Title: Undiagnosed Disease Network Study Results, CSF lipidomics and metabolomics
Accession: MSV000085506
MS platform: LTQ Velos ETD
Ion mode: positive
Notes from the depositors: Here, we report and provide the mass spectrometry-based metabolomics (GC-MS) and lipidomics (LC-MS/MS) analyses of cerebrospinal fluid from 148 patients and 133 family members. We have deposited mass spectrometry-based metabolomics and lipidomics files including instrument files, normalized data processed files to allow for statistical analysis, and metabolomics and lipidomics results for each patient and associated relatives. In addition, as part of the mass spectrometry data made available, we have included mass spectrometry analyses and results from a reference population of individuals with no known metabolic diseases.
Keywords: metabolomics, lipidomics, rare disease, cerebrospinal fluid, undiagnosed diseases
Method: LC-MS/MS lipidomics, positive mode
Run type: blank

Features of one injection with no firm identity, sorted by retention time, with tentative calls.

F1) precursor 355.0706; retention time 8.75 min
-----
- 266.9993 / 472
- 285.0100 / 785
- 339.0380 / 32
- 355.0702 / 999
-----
Likely siloxane background ion.

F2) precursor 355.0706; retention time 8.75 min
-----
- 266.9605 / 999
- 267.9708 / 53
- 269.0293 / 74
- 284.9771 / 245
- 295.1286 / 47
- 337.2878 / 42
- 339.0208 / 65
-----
Likely siloxane background ion. A better scan would help confirm this.

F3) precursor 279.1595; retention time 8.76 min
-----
- 149.0236 / 999 C8H5O3+
- 279.1571 / 48 C16H23O4+ precursor
-----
C16H23O4+; most likely C16H22O4 as [M+H]+. No structure assigned.
Candidates for C16H22O4 [M+H]+, with the chance of each: Dibutyl phthalate, CCCCOC(=O)c1ccccc1C(=O)OCCCC: 0.26; Diisobutyl phthalate, CC(C)COC(=O)c1ccccc1C(=O)OCC(C)C: 0.06; Octyl hydrogen phthalate, CCCCCCCCOC(=O)c1ccccc1C(=O)O: 0.06; something else: 0.62

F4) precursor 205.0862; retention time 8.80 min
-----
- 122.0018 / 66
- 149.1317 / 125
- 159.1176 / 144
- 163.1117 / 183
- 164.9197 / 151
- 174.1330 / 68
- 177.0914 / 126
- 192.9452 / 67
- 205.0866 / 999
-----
Best ion formula, uncertain: C12H13O3+. A better scan would help confirm this.

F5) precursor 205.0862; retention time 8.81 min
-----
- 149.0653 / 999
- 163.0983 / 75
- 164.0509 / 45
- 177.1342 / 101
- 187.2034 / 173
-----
Best ion formula, uncertain: C12H13O3+. A better scan would help confirm this. Much of the strong signal is not assigned to this ion.

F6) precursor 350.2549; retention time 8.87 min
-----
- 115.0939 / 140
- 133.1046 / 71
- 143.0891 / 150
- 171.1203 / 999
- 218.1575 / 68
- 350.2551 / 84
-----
Ranked ion formulas (unconfirmed): C18H40NOS2+, score 0.13.

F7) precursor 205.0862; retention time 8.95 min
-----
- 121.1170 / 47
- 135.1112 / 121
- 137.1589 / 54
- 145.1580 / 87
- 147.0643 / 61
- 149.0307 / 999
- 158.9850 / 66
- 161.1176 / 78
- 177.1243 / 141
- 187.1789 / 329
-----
Best ion formula, uncertain: C12H13O3+. A better scan would help confirm this. Much of the strong signal is not assigned to this ion.

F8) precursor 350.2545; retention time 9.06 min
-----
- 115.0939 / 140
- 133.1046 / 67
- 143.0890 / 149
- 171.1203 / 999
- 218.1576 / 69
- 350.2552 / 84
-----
Ranked ion formulas (unconfirmed): C18H40NOS2+, score 0.10.

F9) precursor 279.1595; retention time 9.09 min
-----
- 149.0237 / 999 C8H5O3+
- 279.1592 / 52 C16H23O4+ precursor
-----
C16H23O4+; most likely C16H22O4 as [M+H]+. No structure assigned.
Candidates for C16H22O4 [M+H]+, with the chance of each: Diisobutyl phthalate, CC(C)COC(=O)c1ccccc1C(=O)OCC(C)C: 0.26; Octyl hydrogen phthalate, CCCCCCCCOC(=O)c1ccccc1C(=O)O: 0.05; Dibutyl phthalate, CCCCOC(=O)c1ccccc1C(=O)OCCCC: 0.05; something else: 0.64

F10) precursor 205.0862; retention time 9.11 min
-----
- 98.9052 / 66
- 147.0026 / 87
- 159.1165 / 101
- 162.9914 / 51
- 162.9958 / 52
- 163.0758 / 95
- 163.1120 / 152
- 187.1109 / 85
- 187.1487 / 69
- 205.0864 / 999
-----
Best ion formula, uncertain: C12H13O3+. A better scan would help confirm this.

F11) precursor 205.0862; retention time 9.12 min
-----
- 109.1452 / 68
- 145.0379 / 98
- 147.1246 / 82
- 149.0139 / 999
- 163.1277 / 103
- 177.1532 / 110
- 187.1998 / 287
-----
Best ion formula, uncertain: C12H13O3+. A better scan would help confirm this. Much of the strong signal is not assigned to this ion.

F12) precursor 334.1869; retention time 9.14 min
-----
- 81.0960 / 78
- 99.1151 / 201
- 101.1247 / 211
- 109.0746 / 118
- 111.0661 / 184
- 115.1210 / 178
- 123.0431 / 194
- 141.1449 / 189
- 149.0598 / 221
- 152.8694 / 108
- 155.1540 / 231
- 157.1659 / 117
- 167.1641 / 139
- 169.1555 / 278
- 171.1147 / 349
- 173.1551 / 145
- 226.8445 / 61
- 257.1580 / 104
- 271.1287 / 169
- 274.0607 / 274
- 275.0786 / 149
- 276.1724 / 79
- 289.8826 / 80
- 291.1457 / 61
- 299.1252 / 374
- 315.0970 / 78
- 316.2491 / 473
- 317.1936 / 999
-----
Low-mass fragments fit 173.1551 C10H21O2+, 155.1540 C9H19N2+.

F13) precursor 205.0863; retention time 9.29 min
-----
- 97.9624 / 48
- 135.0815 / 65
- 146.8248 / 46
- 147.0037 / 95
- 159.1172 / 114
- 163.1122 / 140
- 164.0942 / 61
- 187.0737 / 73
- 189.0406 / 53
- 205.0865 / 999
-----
Best ion formula, uncertain: C12H13O3+.

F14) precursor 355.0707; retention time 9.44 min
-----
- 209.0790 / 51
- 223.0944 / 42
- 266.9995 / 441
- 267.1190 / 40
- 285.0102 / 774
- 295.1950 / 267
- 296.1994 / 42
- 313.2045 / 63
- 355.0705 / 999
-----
Likely siloxane background ion.

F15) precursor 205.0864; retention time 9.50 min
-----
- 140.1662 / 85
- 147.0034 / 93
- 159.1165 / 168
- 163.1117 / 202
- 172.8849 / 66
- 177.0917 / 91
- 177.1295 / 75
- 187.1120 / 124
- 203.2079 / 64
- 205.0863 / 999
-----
Best ion formula, uncertain: C12H13O3+. A better scan would help confirm this.

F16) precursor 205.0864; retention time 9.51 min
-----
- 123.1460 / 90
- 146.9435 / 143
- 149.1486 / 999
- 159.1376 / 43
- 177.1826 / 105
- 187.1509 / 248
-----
Composition C12H13O3+; not identified further. A better scan would help confirm this. Much of the strong signal is not assigned to this ion.

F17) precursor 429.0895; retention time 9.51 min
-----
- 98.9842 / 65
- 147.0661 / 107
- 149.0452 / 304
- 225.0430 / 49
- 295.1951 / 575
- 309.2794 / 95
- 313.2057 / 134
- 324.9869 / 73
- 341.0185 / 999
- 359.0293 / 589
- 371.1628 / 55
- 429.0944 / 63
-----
Likely siloxane background ion.

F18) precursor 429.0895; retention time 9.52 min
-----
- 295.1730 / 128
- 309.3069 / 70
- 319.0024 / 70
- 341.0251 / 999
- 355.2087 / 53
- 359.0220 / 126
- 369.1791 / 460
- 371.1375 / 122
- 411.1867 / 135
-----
Likely siloxane background ion. A better scan would help confirm this.

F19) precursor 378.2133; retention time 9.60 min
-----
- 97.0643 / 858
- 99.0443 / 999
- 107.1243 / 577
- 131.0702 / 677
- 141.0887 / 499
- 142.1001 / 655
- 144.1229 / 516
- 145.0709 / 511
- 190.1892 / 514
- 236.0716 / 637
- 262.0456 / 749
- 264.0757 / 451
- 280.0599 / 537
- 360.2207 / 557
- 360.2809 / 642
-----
Best ion formula, uncertain: C17H32NO8+. The call may need more than this one scan.
